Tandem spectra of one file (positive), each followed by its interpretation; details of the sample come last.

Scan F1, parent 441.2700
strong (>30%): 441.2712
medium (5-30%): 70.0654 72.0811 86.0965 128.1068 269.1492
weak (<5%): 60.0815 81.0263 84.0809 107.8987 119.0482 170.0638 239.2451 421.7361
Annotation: Best ion formula, uncertain: C21H37N4O6+. Another ion of the same compound would help confirm this. Eluted at 1.8 min.
Assigned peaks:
- 441.2712 precursor
- 269.1492 C13H21N2O4+
- 128.1068 C7H14NO+
- 86.0965 C5H12N+
- 84.0809 C5H10N+
- 72.0811 C4H10N+
- 70.0654 C4H8N+
- 60.0815 C3H10N+

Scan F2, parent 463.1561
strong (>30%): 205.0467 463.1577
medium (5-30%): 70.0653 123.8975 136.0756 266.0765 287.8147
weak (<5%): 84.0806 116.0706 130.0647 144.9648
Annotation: By mass alone: 136.0756 C8H10NO+, 70.0653 C4H8N+. Formula candidates: C19H31N2O7S2+ (87% of fragment height). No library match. Eluted at 1.9 min.

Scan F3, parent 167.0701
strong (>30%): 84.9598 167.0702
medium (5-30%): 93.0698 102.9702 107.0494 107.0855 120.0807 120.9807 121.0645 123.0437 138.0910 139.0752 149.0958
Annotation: By mass alone: 121.0645 C8H9O+, 107.0855 C8H11+, 107.0494 C7H7O+, 93.0698 C7H9+. No confident formula. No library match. Eluted at 1.9 min.

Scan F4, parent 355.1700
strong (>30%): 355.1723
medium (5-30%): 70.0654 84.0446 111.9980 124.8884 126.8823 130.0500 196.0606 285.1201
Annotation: By mass alone: 130.0500 C5H8NO3+, 84.0446 C4H6NO+, 70.0654 C4H8N+. No confident formula. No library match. Eluted at 1.9 min.

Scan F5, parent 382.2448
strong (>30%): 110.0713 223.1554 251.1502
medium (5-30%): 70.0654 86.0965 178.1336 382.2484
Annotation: [M+H]+ of C18H31N5O4; a weak lead is CCC(C)C(NC(=O)C(NC(=O)C(N)Cc1cnc[nH]1)C(C)CC)C(=O)O or something close to it. Class: Polypeptides. Eluted at 1.9 min.
Candidates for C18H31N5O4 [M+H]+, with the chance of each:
- CC(C)CC(NC(=O)C(CC(C)C)NC(=O)C(N)Cc1cnc[nH]1)C(=O)O, p=0.16
- CCC(C)C(NC(=O)C(CC(C)C)NC(=O)C(N)Cc1cnc[nH]1)C(=O)O, p=0.08
- CCC(C)C(NC(=O)C(NC(=O)C(N)Cc1cnc[nH]1)C(C)CC)C(=O)O, p=0.08
- CCC(C)C(NC(=O)C(N)Cc1cnc[nH]1)C(=O)NC(CC(C)C)C(=O)O, p=0.06
- something else, p=0.62
Assigned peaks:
- 382.2484 precursor
- 251.1502 C12H19N4O2+
- 223.1554 C11H19N4O+
- 178.1336 C10H16N3+
- 110.0713 C5H8N3+
- 86.0965 C5H12N+
- 70.0654 C4H8N+

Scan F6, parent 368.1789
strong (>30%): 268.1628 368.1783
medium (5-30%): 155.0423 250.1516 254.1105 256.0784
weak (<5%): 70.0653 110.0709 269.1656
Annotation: C15H27N3NaO6+; most likely C15H27N3O6 as [M+Na]+. No structure assigned. Eluted at 1.9 min.
Assigned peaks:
- 368.1783 precursor
- 268.1628 C11H23N3NaO3+
- 256.0784 C9H15NNaO6+
- 254.1105 C9H17N3NaO4+
- 250.1516 C11H21N3NaO2+
- 155.0423 C4H8N2NaO3+
- 110.0709 C5H8N3+
- 70.0653 C4H8N+

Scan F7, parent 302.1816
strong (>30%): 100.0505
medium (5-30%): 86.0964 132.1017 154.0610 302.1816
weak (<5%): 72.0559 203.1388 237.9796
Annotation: Best ion formula, uncertain: C12H24N5O4+. Eluted at 1.9 min.
Assigned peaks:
- 302.1816 precursor
- 203.1388 C9H19N2O3+ loss of C3H5N3O
- 154.0610 C6H8N3O2+
- 132.1017 C6H14NO2+
- 100.0505 C3H6N3O+
- 86.0964 C5H12N+

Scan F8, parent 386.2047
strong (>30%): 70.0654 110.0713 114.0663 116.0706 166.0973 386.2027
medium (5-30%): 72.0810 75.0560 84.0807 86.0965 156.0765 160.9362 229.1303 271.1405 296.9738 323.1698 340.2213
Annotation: Best ion formula, uncertain: C16H28N5O6+. Class: Carboxylic acids and derivatives. Eluted at 1.9 min.
Assigned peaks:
- 386.2027 precursor
- 271.1405 C11H19N4O4+
- 229.1303 C9H17N4O3+
- 166.0973 C8H12N3O+
- 156.0765 C6H10N3O2+
- 116.0706 C5H10NO2+
- 114.0663 C4H8N3O+
- 110.0713 C5H8N3+
- 86.0965 C5H12N+
- 84.0807 C5H10N+
- 75.0560 C2H7N2O+
- 72.0810 C4H10N+
- 70.0654 C4H8N+

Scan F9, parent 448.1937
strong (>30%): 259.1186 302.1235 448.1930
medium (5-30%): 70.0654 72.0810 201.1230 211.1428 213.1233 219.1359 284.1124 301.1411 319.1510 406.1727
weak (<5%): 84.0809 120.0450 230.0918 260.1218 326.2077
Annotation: Best ion formula, uncertain: C19H26N7O6+. Class: Carboxylic acids and derivatives. Eluted at 1.9 min.
Candidates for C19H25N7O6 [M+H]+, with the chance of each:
- NC1=NC2NCC(CNc3ccc(C(=O)NC(CCC(=O)O)C(=O)O)cc3)NC2C(=O)N1, p=0.33
- something else, p=0.67
Assigned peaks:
- 448.1930 precursor
- 406.1727 C18H24N5O6+ loss of CH2N2
- 326.2077 C17H24N7+
- 319.1510 C14H19N6O3+
- 302.1235 C14H16N5O3+
- 301.1411 C14H17N6O2+
- 284.1124 C13H18NO6+
- 230.0918 C12H12N3O2+
- 219.1359 C10H15N6+
- 213.1233 C10H17N2O3+
- 201.1230 C9H17N2O3+
- 120.0450 C7H6NO+
- 84.0809 C5H10N+
- 72.0810 C4H10N+
- 70.0654 C4H8N+

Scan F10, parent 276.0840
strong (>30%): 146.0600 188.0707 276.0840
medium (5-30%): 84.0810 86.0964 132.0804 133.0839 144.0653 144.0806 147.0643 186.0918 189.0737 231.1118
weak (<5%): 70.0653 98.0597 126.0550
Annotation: C12H15NNaO5+; most likely C12H15NO5 as [M+Na]+. No structure assigned. Another ion of the same compound would help confirm this. Eluted at 1.9 min.
Assigned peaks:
- 276.0840 precursor
- 188.0707 C11H10NO2+ loss of CH5NaO3
- 146.0600 C9H8NO+
- 144.0806 C10H10N+
- 144.0653 C6H10NO3+
- 132.0804 C9H10N+
- 126.0550 C6H8NO2+
- 98.0597 C5H8NO+
- 86.0964 C5H12N+
- 84.0810 C5H10N+
- 70.0653 C4H8N+

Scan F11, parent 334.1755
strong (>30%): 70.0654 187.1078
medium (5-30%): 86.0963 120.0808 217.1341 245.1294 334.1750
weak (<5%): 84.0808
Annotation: Likely Phe-Pro-Ala, CC(NC(=O)C1CCCN1C(=O)C(N)Cc1ccccc1)C(=O)O or a close isomer (C17H23N3O4, [M+H]+). Class: Polypeptides. Eluted at 1.9 min.
Candidates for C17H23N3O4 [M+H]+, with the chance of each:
- Phe-Pro-Ala, CC(NC(=O)C1CCCN1C(=O)C(N)Cc1ccccc1)C(=O)O, p=0.76
- something else, p=0.24
Assigned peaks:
- 334.1750 precursor
- 245.1294 C14H17N2O2+ loss of C3H7NO2
- 217.1341 C13H17N2O+
- 187.1078 C8H15N2O3+
- 120.0808 C8H10N+
- 86.0963 C5H12N+
- 84.0808 C5H10N+
- 70.0654 C4H8N+

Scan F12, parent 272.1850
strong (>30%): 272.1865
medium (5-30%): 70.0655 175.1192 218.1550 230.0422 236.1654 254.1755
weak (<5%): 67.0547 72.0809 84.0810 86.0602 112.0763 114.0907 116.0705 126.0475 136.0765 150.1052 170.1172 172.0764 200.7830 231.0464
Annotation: C14H26NO4+; most likely C14H25NO4 as [M+H]+. No structure assigned. Eluted at 1.9 min.
Assigned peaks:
- 272.1865 precursor
- 254.1755 C14H24NO3+ loss of H2O
- 236.1654 C14H22NO2+ loss of 2 H2O
- 170.1172 C9H16NO2+
- 136.0765 C8H10NO+
- 116.0705 C5H10NO2+
- 114.0907 C6H12NO+
- 112.0763 C6H10NO+
- 86.0602 C4H8NO+
- 84.0810 C5H10N+
- 72.0809 C4H10N+
- 70.0655 C4H8N+
- 67.0547 C5H7+

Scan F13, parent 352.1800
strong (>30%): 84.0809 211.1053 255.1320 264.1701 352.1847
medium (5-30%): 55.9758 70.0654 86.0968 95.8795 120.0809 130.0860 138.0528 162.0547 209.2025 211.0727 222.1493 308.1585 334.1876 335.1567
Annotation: By mass alone: 130.0860 C6H12NO2+, 120.0809 C8H10N+, 86.0968 C5H12N+, 84.0809 C5H10N+, 70.0654 C4H8N+. No confident formula. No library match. Eluted at 1.9 min.

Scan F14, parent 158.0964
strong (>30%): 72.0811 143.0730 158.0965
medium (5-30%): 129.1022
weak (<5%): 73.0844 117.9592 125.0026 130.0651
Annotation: Best ion formula, uncertain: C11H12N+. Eluted at 1.9 min.

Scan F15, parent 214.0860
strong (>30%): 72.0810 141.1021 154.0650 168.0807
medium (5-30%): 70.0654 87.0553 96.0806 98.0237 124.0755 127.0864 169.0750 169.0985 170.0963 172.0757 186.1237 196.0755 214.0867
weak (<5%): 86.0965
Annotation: The ion is C13H12NO2+. Eluted at 1.9 min.

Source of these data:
Organism or sample type: Homo sapiens
Acquired on: Q Exactive
Preparation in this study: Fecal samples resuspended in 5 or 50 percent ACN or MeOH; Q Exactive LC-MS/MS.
Run details: extract: 5% acetonitrile; material: feces
Dataset: Fecal characterization test dataset
